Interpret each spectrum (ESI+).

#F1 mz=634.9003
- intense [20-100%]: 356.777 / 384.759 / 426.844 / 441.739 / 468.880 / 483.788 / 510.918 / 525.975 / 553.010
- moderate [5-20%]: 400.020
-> Reads as inorganic or metal-containing ion. Estimated probability 0.65. Retention 2289 s.

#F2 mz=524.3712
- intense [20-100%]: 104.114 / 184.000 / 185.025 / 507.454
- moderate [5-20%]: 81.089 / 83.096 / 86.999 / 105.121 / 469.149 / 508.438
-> Best ion formula, uncertain: C26H55NO7P+. Retention 2287 s.

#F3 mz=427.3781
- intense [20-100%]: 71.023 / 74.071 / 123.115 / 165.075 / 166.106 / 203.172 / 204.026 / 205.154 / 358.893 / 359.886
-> Best ion formula, uncertain: C26H51O4+. This scan alone may not settle the call. Much of the strong signal is not assigned to this ion. Retention 2286 s.

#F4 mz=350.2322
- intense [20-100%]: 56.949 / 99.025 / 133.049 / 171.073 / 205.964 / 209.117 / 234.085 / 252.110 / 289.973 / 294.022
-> Best ion formula, uncertain: C20H32NO4+. Much of the strong signal is not assigned to this ion. Retention 2289 s.

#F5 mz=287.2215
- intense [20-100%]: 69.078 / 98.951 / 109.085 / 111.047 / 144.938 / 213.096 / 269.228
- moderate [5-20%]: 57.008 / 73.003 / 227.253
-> No annotation. Retention 2287 s.

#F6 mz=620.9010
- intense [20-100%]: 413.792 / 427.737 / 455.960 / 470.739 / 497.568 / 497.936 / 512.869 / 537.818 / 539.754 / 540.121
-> Reads as inorganic or metal-containing ion. Estimated probability 0.65. Retention 2286 s.

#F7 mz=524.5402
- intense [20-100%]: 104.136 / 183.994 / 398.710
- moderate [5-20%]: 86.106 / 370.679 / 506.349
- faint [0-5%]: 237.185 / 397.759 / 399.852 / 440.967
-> Best ion formula, uncertain: C34H70NO2+. Much of the strong signal is not assigned to this ion. Retention 2287 s.

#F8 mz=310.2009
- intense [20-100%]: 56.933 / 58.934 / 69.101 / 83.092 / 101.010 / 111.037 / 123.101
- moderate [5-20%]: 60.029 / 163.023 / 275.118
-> Unassigned. Retention 2288 s.

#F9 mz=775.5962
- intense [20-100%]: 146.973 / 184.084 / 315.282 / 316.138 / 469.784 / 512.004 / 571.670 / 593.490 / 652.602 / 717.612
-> A weak lead: PC 34:2, C42H80NO8P, [M+NH4]+. Estimated probability 0.52. Retention 2287 s.
Peak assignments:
184.084 C8H12N2O3+•

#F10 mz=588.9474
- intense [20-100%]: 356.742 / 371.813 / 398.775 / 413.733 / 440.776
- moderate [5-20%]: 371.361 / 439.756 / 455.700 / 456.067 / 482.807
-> Reads as inorganic or metal-containing ion. Estimated probability 0.65. Retention 2286 s.

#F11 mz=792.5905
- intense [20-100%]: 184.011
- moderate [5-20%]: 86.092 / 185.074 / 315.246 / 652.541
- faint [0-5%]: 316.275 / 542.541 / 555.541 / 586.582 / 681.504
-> Best ion formula, uncertain: C46H83NO7P+. Much of the strong signal is not assigned to this ion. Retention 2287 s.

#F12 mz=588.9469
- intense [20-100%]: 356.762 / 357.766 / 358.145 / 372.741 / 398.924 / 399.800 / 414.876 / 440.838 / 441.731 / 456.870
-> Reads as inorganic or metal-containing ion. Estimated probability 0.65. Retention 2289 s.

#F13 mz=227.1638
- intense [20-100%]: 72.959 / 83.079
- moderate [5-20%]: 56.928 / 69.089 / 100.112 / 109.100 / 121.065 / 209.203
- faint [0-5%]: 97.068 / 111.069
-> No annotation. Retention 2290 s.

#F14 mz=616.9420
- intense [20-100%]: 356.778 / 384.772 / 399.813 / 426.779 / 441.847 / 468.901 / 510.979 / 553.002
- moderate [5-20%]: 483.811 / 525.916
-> Reads as inorganic or metal-containing ion. Estimated probability 0.65. Retention 2289 s.

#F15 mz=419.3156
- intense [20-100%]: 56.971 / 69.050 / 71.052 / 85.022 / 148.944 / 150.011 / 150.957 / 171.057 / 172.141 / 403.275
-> Best ion formula, uncertain: C26H43O4+. Much of the strong signal is not assigned to this ion. Retention 2287 s.

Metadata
Species: Homo sapiens
Mass spectrometer: Orbitrap Eclipse
This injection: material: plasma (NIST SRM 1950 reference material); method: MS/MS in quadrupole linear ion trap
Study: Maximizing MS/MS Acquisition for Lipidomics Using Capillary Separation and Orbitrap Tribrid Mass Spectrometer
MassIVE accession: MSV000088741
